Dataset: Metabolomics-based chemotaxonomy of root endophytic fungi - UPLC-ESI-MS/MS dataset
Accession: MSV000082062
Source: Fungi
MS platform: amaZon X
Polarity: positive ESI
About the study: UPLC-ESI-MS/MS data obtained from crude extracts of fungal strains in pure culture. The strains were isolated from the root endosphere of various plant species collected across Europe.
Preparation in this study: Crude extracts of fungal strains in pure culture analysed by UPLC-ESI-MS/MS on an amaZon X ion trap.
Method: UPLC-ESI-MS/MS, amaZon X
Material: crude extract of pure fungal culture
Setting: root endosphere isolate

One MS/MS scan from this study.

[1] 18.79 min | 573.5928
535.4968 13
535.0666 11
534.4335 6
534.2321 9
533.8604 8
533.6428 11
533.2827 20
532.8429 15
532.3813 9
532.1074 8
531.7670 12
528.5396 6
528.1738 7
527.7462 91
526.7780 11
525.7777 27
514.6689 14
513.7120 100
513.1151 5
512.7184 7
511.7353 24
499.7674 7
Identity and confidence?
Reads as inorganic or metal-containing ion.
